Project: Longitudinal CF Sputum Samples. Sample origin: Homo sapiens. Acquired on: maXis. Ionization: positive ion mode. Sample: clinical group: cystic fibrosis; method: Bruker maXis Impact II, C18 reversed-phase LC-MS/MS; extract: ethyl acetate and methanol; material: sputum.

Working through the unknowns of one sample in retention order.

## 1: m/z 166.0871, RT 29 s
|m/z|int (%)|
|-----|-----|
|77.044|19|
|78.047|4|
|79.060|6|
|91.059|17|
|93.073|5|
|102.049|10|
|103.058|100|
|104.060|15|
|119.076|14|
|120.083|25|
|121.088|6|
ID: Ion formula probably C9H12NO2+. Much of the strong signal is not assigned to this ion.

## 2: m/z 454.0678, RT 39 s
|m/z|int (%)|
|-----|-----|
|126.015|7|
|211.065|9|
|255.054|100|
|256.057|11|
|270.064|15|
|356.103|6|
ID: Ion formula probably C13H20N5O9S2+.
Assigned peaks: 356.103 = C13H18N5O5S+
Candidates for C13H19N5O9S2 [M+H]+, with the chance of each: SQ 26, CC(NS(=O)(=O)O)C(NC(=O)C(=NOC(C)(C)C(=O)O)c1csc(N)n1)C(=O)O: 0.49 | something else: 0.51

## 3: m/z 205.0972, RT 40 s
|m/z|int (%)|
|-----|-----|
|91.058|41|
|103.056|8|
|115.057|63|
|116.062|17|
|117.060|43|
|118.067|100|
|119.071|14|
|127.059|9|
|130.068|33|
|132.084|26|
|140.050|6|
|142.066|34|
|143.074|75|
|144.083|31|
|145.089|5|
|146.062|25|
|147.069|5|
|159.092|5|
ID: The ion is C11H13N2O2+. A better scan would help confirm this. Much of the strong signal is not assigned to this ion.

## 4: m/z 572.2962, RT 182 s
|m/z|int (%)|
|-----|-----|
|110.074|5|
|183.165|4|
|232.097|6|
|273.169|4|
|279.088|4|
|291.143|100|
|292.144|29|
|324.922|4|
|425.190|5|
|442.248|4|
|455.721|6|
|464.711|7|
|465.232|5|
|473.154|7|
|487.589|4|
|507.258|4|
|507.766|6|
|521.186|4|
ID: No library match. Candidate ion formulas, none certain: C28H47NO9P+ 0.16.

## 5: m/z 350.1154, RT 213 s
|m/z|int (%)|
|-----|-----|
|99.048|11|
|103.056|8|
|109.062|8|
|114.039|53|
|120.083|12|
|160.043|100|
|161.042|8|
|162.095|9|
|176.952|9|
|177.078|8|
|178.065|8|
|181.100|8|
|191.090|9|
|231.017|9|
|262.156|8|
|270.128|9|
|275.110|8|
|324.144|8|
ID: Tentatively Ampicillin, CC1(C)SC2C(NC(=O)C(N)c3ccccc3)C(=O)N2C1C(=O)O or a related isomer (C16H19N3O4S, [M+H]+). A better scan would help confirm this.
Assigned peaks: 262.156 = C14H20N3O2+ | 161.042 = C10H9S+ | 160.043 = C6H10NO2S+ | 120.083 = C5H14NS+ | 103.056 = C5H11S+
Candidates for C16H19N3O4S [M+H]+, with the chance of each: Ampicillin, CC1(C)SC2C(NC(=O)C(N)c3ccccc3)C(=O)N2C1C(=O)O: 0.25 | something else: 0.75

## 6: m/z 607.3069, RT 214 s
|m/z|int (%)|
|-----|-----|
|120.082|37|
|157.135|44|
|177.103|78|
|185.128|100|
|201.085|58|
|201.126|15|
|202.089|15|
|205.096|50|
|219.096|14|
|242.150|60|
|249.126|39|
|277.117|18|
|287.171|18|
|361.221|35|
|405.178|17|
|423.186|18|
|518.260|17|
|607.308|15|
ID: C28H43N6O9+; most likely C28H42N6O9 as [M+H]+. No structure assigned.
Assigned peaks: 607.308 = C28H43N6O9+ precursor | 518.260 = C25H36N5O7+ | 405.178 = C19H25N4O6+ | 287.171 = C12H23N4O4+ | 249.126 = C18H17O+ | 242.150 = C11H20N3O3+ | 219.096 = C8H15N2O5+ | 205.096 = C11H13N2O2+ | 201.126 = C14H17O+ | 185.128 = C9H17N2O2+ | 177.103 = C10H13N2O+
Candidates for C28H42N6O9 [M+H]+, with the chance of each: CC(C)CC(NC(=O)C(C)N)C(=O)NCC(=O)NC(Cc1ccccc1)C(=O)NC(CCC(=O)O)C(=O)NC(C)C(=O)O (in silico): 0.11 | something else: 0.89

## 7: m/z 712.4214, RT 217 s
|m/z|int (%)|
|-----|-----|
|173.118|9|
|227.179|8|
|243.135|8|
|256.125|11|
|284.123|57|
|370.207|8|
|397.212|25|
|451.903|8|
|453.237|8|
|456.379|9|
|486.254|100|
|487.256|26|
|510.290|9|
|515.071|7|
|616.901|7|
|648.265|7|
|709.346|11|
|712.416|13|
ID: C33H58N7O10+; most likely C33H57N7O10 as [M+H]+. No structure assigned. A better scan would help confirm this.
Assigned peaks: 712.416 = C33H58N7O10+ precursor | 453.237 = C21H33N4O7+ | 256.125 = C6H18N5O6+ | 227.179 = C17H23+ | 173.118 = C9H17O3+

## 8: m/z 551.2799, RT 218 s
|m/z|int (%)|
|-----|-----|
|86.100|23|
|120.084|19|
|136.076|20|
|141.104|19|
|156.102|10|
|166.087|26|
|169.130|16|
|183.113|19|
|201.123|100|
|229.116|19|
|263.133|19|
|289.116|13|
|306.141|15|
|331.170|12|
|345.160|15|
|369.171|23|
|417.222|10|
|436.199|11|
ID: C25H39N6O8+; most likely C25H38N6O8 as [M+H]+. No structure assigned. A better scan would help confirm this.
Assigned peaks: 345.160 = C22H21N2O2+ | 306.141 = C10H20N5O6+ | 263.133 = C9H19N4O5+ | 201.123 = C9H17N2O3+ | 183.113 = C9H15N2O2+ | 166.087 = C9H12NO2+ | 156.102 = C8H14NO2+ | 136.076 = C8H10NO+

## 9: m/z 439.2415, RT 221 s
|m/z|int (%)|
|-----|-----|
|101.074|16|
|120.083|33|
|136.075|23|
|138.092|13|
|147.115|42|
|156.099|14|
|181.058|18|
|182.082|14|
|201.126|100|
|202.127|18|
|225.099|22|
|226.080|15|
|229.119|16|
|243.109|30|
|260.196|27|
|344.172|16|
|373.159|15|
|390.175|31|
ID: Ion formula probably C22H35N2O7+. A better scan would help confirm this.
Assigned peaks: 229.119 = C10H17N2O4+ | 201.126 = C14H17O+ | 182.082 = C9H12NO3+ | 147.115 = C11H15+ | 138.092 = C8H12NO+ | 136.075 = C8H10NO+

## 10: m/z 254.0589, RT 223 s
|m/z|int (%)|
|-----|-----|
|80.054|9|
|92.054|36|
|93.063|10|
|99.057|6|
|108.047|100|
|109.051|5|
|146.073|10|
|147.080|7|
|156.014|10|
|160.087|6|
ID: C10H12N3O3S+; most likely C10H11N3O3S as [M+H]+. No structure assigned.

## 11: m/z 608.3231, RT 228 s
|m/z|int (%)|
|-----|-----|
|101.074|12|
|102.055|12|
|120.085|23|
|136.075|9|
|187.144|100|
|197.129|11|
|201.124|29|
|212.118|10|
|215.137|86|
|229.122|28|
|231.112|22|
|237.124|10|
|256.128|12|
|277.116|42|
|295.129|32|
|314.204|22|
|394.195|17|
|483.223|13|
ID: Ion formula probably C29H46N5O9+. A better scan would help confirm this.
Assigned peaks: 295.129 = C14H19N2O5+ | 277.116 = C14H17N2O4+ | 256.128 = C11H18N3O4+ | 237.124 = C12H17N2O3+ | 231.112 = C13H15N2O2+ | 229.122 = C15H17O2+ | 212.118 = C13H14N3+ | 201.124 = C9H17N2O3+ | 197.129 = C10H17N2O2+ | 187.144 = C9H19N2O2+ | 136.075 = C8H10NO+ | 102.055 = C4H8NO2+

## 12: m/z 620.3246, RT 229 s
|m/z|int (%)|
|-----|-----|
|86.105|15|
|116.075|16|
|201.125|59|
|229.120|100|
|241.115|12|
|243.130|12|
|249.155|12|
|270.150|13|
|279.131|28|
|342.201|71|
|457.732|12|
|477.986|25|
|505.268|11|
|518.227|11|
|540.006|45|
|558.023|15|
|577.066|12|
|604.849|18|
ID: Ion formula probably C30H46N5O9+.
Assigned peaks: 518.227 = C24H32N5O8+ | 342.201 = C16H28N3O5+ | 270.150 = C17H20NO2+ | 249.155 = C9H21N4O4+ | 243.130 = C6H19N4O6+
Candidates for C30H45N5O9 [M+H]+, with the chance of each: CCC(C)C(NC(=O)C(N)CC(=O)O)C(=O)NC(C(=O)NC(Cc1ccc(O)cc1)C(=O)N1CCCC1C(=O)O)C(C)CC (in silico): 0.11 | CC(C)CC(NC(=O)C(CCC(=O)O)NC(=O)C(N)C(C)C)C(=O)NC(Cc1ccc(O)cc1)C(=O)N1CCCC1C(=O)O: 0.04 | something else: 0.85

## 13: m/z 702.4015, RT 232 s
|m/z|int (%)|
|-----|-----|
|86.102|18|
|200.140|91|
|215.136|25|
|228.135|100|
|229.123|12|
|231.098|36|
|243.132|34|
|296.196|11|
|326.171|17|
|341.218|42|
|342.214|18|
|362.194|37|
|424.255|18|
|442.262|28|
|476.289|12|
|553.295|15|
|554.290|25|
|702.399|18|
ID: C31H56N7O11+; most likely C31H55N7O11 as [M+H]+. No structure assigned. A better scan would help confirm this.
Assigned peaks: 702.399 = C31H56N7O11+ precursor | 296.196 = C15H26N3O3+ | 229.123 = C15H17O2+ | 228.135 = C10H18N3O3+ | 200.140 = C9H18N3O2+

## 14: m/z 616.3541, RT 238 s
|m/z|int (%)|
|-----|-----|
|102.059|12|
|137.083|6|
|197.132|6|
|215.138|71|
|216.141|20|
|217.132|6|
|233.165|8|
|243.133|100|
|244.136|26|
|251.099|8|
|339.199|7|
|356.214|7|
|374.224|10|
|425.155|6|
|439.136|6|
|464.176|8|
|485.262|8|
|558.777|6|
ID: Ion formula probably C28H50N5O10+.
Assigned peaks: 356.214 = C12H30N5O7+ | 243.133 = C11H19N2O4+ | 233.165 = C14H21N2O+ | 217.132 = C13H17N2O+ | 215.138 = C10H19N2O3+ | 197.132 = C15H17+ | 137.083 = C6H9N4+
Candidates for C28H49N5O10 [M+H]+, with the chance of each: CC(C)CC(N)C(=O)NC(CC(C)C)C(=O)NC(CC(C)C)C(=O)NC(CCC(=O)O)C(=O)NC(CCC(=O)O)C(=O)O: 0.07 | CCC(C)C(NC(=O)C(CCC(=O)O)NC(=O)C(NC(=O)C(NC(=O)CCC(N)C(=O)O)C(C)CC)C(C)CC)C(=O)O (in silico): 0.05 | CC(C)CC(NC(=O)C(CCC(=O)O)NC(=O)C(CC(C)C)NC(=O)C(CC(C)C)NC(=O)C(N)CCC(=O)O)C(=O)O (in silico): 0.03 | something else: 0.85

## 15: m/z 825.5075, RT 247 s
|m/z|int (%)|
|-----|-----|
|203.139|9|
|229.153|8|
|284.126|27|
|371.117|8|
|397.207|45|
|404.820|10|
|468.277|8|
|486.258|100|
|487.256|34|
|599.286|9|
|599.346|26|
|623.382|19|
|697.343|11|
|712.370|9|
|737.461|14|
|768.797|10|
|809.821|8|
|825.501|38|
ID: Ion formula probably C39H69N8O11+. A better scan would help confirm this.
Assigned peaks: 825.501 = C39H69N8O11+ precursor | 599.286 = C27H43N4O11+ | 203.139 = C9H19N2O3+
